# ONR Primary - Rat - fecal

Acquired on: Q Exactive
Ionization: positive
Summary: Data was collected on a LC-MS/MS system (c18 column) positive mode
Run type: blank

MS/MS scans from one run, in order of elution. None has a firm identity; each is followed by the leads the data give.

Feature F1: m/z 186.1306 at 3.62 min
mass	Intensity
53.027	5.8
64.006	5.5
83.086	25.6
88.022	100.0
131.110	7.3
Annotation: Likely formula C10H19NS ([M+H]+, ion C10H20NS+).
Fragment ions: 88.022 = C3H6NS+ | 83.086 = C6H11+

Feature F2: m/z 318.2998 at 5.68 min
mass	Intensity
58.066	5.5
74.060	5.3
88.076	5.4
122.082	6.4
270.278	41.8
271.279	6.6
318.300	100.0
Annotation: [M+H]+ of C18H39NO3; a weak lead is N,N-bis(2-hydroxyethyl)tetradecan-1-amine oxide, CCCCCCCCCCCCCC[N+]([O-])(CCO)CCO or something close to it. Likely class: Organonitrogen compounds.
Chance of each structure for C18H39NO3 [M+H]+: N,N-bis(2-hydroxyethyl)tetradecan-1-amine oxide, CCCCCCCCCCCCCC[N+]([O-])(CCO)CCO 0.68 | none of these 0.32
Fragment ions: 318.300 = C18H40NO3+ (precursor) | 270.278 = C17H36NO+ | 122.082 = C4H12NO3+ | 88.076 = C4H10NO+ | 74.060 = C3H8NO+ | 58.066 = C3H8N+

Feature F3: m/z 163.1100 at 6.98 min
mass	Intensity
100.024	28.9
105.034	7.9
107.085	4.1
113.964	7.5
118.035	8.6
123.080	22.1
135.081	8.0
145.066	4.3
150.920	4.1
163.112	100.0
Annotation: No annotation.
